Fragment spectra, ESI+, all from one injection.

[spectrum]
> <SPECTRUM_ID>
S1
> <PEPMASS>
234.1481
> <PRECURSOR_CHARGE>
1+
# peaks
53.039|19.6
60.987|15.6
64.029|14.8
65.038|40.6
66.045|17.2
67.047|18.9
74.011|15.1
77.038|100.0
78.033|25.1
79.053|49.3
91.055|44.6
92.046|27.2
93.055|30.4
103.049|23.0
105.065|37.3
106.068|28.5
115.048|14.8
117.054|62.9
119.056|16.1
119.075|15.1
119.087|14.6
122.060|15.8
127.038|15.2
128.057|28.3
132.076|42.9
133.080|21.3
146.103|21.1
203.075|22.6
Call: Best ion formula, uncertain: C14H20NO2+. Much of the strong signal is not assigned to this ion. Eluted at 1.3 min.

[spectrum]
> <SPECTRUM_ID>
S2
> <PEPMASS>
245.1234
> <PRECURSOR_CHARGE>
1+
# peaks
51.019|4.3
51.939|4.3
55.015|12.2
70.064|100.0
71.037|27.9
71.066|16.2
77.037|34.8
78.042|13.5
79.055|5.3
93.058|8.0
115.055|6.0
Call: By mass alone: 79.055 C6H7+, 70.064 C4H8N+. No formula scored well. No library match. Eluted at 1.3 min.

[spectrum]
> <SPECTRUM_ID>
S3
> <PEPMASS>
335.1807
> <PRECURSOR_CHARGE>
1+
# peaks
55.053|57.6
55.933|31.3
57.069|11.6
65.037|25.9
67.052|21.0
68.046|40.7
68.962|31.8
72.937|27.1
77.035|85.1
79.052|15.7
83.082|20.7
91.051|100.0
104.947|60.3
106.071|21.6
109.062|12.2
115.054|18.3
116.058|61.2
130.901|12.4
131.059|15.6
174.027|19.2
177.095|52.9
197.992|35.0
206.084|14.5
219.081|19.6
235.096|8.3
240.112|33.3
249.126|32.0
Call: By mass alone: 57.069 C4H9+, 55.053 C4H7+. No formula scored well. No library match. Eluted at 1.5 min.

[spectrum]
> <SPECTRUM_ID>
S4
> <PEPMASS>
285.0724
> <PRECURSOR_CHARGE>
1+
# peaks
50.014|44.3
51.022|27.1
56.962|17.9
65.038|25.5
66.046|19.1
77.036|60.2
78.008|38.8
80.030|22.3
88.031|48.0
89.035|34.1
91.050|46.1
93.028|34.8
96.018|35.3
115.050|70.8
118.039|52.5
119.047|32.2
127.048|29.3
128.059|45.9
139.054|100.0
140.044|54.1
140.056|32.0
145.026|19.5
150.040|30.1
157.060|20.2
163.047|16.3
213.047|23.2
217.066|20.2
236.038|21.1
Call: The ion is C16H13O5+. A better scan would help confirm this. Much of the strong signal is not assigned to this ion. Eluted at 1.6 min.

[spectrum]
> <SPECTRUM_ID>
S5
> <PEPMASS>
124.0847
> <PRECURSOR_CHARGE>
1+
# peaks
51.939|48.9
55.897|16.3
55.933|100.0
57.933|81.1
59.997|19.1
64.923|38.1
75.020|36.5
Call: Reads as inorganic or metal-containing ion. A better scan would help confirm this. (p = 0.71). Eluted at 1.7 min.

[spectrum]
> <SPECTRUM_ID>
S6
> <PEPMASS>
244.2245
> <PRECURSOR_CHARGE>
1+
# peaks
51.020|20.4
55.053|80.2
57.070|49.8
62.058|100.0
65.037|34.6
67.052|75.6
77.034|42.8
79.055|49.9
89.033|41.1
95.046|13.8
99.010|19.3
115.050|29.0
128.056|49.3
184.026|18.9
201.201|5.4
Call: Tentatively N-lauroylethanolamine, CCCCCCCCCCCC(=O)NCCO or a related isomer (C14H29NO2, [M+H]+). (p = 0.51). Eluted at 2.3 min.
Chance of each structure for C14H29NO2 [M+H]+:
  N-lauroylethanolamine, CCCCCCCCCCCC(=O)NCCO, p=0.51
  something else, p=0.49
Fragment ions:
  55.053 = C4H7+ (loss of C10H23NO2)
  57.070 = C4H9+ (loss of C10H21NO2)
  62.058 = C2H8NO+ (loss of C12H22O)
  65.037 = C5H5+ (loss of C9H25NO2)
  79.055 = C6H7+ (loss of C8H23NO2)

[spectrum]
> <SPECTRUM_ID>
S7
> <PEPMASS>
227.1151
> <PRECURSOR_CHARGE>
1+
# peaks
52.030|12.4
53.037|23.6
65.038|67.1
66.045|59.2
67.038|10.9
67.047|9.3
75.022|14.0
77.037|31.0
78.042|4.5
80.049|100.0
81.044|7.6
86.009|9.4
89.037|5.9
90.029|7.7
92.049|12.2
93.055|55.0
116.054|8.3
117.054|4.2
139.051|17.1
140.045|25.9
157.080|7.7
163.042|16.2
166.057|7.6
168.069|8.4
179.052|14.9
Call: The ion is C14H15N2O+. A better scan would help confirm this. (p = 0.92). Eluted at 2.3 min.
Fragment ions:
  53.037 = C4H5+ (loss of C10H10N2O)
  65.038 = C5H5+ (loss of C9H10N2O)
  77.037 = C6H5+ (loss of C8H10N2O)
  80.049 = C5H6N+ (loss of C9H9NO)
  81.044 = C4H5N2+ (loss of C10H10O)
  89.037 = C7H5+ (loss of C7H10N2O)
  92.049 = C6H6N+ (loss of C8H9NO)

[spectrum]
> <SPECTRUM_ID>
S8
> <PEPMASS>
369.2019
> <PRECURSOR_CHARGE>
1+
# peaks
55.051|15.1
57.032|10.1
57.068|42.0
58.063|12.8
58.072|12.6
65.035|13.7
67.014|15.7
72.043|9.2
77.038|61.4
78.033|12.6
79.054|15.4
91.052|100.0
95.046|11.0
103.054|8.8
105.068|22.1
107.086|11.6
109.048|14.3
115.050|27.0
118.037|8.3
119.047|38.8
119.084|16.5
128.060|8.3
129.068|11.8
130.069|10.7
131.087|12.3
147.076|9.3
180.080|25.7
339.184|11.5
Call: By mass alone: 109.048 C3H9O4+, 107.086 C8H11+, 72.043 C3H6NO+, 58.063 C3H8N+, 57.032 C3H5O+. No formula scored well. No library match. Eluted at 2.5 min.

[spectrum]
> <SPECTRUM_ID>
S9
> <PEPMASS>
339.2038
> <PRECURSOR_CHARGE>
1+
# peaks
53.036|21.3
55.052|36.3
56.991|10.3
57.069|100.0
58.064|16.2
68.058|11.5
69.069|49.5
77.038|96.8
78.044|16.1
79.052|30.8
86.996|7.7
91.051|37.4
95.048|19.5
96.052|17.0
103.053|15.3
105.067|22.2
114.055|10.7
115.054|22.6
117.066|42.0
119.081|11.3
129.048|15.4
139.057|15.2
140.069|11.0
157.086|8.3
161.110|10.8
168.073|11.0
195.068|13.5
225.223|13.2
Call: Best ion formula, uncertain: C21H27N2O2+. A better scan would help confirm this. (p = 0.75). Eluted at 2.6 min.
Fragment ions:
  57.069 = C4H9+
  58.064 = C3H8N+
  69.069 = C5H9+
  77.038 = C6H5+
  91.051 = C2H7N2O2+
  95.048 = C6H7O+
  103.053 = C8H7+
  105.067 = C3H9N2O2+
  114.055 = C5H8NO2+
  115.054 = C9H7+
  117.066 = C4H9N2O2+
  119.081 = C4H11N2O2+
  140.069 = C7H10NO2+ (loss of C14H17N)

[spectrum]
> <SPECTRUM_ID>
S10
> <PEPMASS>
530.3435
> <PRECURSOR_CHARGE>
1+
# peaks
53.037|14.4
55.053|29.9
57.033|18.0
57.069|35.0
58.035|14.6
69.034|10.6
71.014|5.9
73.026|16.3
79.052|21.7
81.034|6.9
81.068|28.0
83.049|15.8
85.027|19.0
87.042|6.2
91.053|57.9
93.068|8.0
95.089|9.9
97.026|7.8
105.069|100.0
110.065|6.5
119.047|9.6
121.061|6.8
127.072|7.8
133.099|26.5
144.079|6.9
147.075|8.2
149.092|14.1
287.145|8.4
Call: By mass alone: 147.075 C5H11N2O3+, 71.014 C3H3O2+, 57.069 C4H9+, 57.033 C3H5O+, 55.053 C4H7+. No formula scored well. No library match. Eluted at 2.7 min.

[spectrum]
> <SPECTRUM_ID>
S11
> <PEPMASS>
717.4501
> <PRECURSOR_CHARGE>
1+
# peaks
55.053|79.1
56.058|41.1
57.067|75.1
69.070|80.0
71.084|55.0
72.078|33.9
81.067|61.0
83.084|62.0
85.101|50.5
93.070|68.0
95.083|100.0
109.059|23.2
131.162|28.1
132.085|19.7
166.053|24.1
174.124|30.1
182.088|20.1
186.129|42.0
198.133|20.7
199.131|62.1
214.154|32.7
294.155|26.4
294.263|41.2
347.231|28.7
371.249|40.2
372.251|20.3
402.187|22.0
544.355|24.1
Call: By mass alone: 93.070 C7H9+, 85.101 C6H13+, 83.084 C6H11+, 69.070 C5H9+, 55.053 C4H7+. No formula scored well. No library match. Eluted at 2.7 min.

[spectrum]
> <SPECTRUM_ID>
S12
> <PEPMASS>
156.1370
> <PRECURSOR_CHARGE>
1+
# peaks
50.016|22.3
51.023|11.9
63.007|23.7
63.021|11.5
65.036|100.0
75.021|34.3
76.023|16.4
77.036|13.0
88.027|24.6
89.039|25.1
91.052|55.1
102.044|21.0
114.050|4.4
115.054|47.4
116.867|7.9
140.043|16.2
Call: No formula scored well. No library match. Eluted at 2.9 min.

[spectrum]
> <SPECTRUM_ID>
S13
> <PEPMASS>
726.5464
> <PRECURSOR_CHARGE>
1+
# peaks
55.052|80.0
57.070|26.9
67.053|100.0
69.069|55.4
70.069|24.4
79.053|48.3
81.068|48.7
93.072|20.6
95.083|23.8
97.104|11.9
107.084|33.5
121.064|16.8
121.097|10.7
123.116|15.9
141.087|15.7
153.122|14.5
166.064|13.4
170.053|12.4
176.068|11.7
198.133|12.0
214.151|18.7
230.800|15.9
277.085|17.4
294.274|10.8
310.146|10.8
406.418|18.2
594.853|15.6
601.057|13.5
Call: By mass alone: 69.069 C5H9+, 57.070 C4H9+. No formula scored well. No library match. Eluted at 2.9 min.

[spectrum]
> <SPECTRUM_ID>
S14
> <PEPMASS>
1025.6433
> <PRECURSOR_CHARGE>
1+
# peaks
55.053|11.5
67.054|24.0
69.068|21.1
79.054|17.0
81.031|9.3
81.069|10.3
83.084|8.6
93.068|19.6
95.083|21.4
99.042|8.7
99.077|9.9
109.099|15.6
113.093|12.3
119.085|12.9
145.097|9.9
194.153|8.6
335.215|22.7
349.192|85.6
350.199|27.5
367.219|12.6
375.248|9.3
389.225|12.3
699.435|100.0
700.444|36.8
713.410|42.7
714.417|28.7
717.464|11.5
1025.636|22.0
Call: By mass alone: 83.084 C6H11+, 79.054 C6H7+, 69.068 C5H9+, 67.054 C5H7+, 55.053 C4H7+. No formula scored well. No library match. Eluted at 3.0 min.

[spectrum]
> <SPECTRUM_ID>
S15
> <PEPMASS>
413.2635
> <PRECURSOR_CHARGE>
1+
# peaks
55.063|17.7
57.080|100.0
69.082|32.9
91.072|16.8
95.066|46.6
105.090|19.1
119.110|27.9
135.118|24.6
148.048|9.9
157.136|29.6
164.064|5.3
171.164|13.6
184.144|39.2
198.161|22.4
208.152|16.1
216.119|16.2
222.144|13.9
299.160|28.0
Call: Best ion formula, uncertain: C24H38NaO4+. A better scan would help confirm this. Much of the strong signal is not assigned to this ion. Eluted at 3.1 min.

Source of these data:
Organism or sample type: Antarctic bacteria
Mass spectrometer: Agilent QTOF
Medium: ISP4
Study: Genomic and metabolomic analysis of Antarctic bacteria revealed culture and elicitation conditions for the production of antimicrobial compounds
